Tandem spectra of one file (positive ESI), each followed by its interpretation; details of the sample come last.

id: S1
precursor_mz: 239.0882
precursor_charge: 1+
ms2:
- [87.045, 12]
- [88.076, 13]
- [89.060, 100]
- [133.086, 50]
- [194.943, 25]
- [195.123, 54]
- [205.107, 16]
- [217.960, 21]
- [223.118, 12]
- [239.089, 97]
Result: Ion formula probably C10H16NaO5+. Another ion of the same compound would help confirm this. Retention 1.1 min.
Peaks: 87.045: C4H7O2+ loss of C6H9NaO3 | 89.060: C4H9O2+ loss of C6H7NaO3 | 239.089: C10H16NaO5+ (precursor)

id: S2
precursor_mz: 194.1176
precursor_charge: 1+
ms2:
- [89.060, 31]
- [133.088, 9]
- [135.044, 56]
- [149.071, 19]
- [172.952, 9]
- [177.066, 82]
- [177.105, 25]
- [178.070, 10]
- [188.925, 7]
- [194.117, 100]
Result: The ion is C11H16NO2+. Retention 1.1 min.

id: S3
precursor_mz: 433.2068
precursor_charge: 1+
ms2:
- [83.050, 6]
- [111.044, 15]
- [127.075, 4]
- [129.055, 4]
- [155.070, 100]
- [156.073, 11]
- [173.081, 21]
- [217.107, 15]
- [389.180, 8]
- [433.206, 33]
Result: Tentatively 1,4,7,14,17,20-hexaoxacyclohexacosane-8,13,21,26-tetrone, O=C1CCCCC(=O)OCCOCCOC(=O)CCCCC(=O)OCCOCCO1 (C20H32O10, [M+H]+). Class: Carboxylic acids and derivatives. Retention 1.1 min.
Possible structures for C20H32O10 [M+H]+ (probability): 1,4,7,14,17,20-hexaoxacyclohexacosane-8,13,21,26-tetrone, O=C1CCCCC(=O)OCCOCCOC(=O)CCCCC(=O)OCCOCCO1 (67%) | not listed (33%)
Peaks: 83.050: C5H7O+ | 111.044: C6H7O2+ | 127.075: C7H11O2+ | 129.055: C6H9O3+ | 173.081: C8H13O4+ | 217.107: C10H17O5+ | 389.180: C18H29O9+ loss of C2H4O | 433.206: C20H33O10+ (precursor)

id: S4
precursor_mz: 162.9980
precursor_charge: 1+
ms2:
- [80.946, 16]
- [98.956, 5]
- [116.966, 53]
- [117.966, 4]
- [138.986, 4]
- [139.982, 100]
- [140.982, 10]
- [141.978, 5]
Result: Likely inorganic or metal-containing ion. Retention 1.1 min.

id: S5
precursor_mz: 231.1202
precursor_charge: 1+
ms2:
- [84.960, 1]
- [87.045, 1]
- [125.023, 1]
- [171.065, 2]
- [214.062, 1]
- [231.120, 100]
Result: Ion formula probably C9H20NaO5+. This scan alone may not settle the call. Retention 1.2 min.
Possible structures for C9H20O5 [M+Na]+ (probability): COCCOCCOCCOCCO (23%) | not listed (77%)
Peaks: 87.045: C4H7O2+ loss of C5H13NaO3 | 171.065: C6H12NaO4+ loss of C3H8O | 231.120: C9H20NaO5+ (precursor)

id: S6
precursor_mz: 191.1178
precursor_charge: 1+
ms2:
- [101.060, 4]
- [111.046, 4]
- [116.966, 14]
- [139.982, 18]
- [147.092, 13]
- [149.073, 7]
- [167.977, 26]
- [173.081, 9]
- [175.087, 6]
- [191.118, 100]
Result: Ion formula probably C11H15N2O+. This scan alone may not settle the call. Retention 1.1 min.

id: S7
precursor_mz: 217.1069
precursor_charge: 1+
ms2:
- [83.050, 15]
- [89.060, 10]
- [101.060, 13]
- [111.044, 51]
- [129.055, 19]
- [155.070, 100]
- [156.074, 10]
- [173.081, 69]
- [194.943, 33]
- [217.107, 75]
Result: Tentatively Lactone G (AA-DEG), O=C1CCCCC(=O)OCCOCCO1 or a related isomer (C10H16O5, [M+H]+). Retention 1.1 min.
Possible structures for C10H16O5 [M+H]+ (probability): Lactone G (AA-DEG), O=C1CCCCC(=O)OCCOCCO1 (45%) | not listed (55%)
Peaks: 83.050: C5H7O+ loss of C5H10O4 | 89.060: C4H9O2+ loss of C6H8O3 | 101.060: C5H9O2+ loss of C5H8O3 | 111.044: C6H7O2+ loss of C4H10O3 | 129.055: C6H9O3+ loss of C4H8O2 | 173.081: C8H13O4+ loss of C2H4O | 217.107: C10H17O5+ (precursor)

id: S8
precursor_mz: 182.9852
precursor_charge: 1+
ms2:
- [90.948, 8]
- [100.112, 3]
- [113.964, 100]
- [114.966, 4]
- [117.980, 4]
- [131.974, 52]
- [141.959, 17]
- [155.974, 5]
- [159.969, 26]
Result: Likely inorganic or metal-containing ion. Retention 1.1 min.

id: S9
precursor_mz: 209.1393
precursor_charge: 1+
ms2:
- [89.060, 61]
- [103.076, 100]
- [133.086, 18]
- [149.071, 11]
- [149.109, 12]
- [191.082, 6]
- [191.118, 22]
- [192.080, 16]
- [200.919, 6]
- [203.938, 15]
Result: [M+H]+ of C9H20O5, probably COCCOCCOCCOCCO. Class: Organooxygen compounds. Retention 1.1 min.
Possible structures for C9H20O5 [M+H]+ (probability): COCCOCCOCCOCCO (74%) | not listed (26%)
Peaks: 89.060: C4H9O2+ loss of C5H12O3 | 103.076: C5H11O2+ loss of C4H10O3

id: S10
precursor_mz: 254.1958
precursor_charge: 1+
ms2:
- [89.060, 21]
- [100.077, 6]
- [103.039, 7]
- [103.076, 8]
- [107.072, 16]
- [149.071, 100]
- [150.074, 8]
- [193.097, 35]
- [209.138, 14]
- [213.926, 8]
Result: Ion formula probably C11H28NO5+. This scan alone may not settle the call. Some main peaks are unassigned, so the spectrum may be mixed. Retention 1.1 min.

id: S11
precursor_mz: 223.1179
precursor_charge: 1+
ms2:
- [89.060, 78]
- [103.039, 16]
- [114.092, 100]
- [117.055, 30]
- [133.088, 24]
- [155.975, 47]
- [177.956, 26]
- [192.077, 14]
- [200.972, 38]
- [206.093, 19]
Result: The ion is C9H19O6+. Some main peaks are unassigned, so the spectrum may be mixed. Retention 1.1 min.

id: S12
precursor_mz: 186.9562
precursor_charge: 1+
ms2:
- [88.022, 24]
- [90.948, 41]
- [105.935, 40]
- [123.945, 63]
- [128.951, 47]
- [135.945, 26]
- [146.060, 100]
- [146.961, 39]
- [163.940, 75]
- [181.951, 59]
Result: Likely inorganic or metal-containing ion. Retention 1.1 min.

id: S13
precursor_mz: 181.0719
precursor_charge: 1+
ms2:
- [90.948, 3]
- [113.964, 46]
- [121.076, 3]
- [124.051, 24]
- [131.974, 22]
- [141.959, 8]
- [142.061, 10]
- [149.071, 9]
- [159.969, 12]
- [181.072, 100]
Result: The ion is C7H9N4O2+. Retention 1.1 min.

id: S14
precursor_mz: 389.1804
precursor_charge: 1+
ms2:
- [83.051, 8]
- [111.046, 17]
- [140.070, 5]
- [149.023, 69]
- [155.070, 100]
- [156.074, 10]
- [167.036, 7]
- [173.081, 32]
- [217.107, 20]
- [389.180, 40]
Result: Tentatively 1,4,7,14,17-pentaoxacyclotricosane-8,13,18,23-tetrone, O=C1CCCCC(=O)OCCOC(=O)CCCCC(=O)OCCOCCO1 (C18H28O9, [M+H]+). Retention 1.1 min.
Possible structures for C18H28O9 [M+H]+ (probability): 1,4,7,14,17-pentaoxacyclotricosane-8,13,18,23-tetrone, O=C1CCCCC(=O)OCCOC(=O)CCCCC(=O)OCCOCCO1 (65%) | not listed (35%)
Peaks: 83.051: C5H7O+ | 111.046: C6H7O2+ | 149.023: C8H5O3+ | 173.081: C8H13O4+ | 217.107: C10H17O5+ loss of C8H12O4 | 389.180: C18H29O9+ (precursor)

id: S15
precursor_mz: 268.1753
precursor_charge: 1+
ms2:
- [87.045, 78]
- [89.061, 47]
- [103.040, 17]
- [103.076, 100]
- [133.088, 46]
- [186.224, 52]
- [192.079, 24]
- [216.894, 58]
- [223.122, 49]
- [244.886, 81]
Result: Likely formula C11H22O6 ([M+NH4]+, ion C11H26NO6+). Some main peaks are unassigned, so the spectrum may be mixed. Retention 1.1 min.

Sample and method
Organism: Homo sapiens
Instrument: Q Exactive
Preparation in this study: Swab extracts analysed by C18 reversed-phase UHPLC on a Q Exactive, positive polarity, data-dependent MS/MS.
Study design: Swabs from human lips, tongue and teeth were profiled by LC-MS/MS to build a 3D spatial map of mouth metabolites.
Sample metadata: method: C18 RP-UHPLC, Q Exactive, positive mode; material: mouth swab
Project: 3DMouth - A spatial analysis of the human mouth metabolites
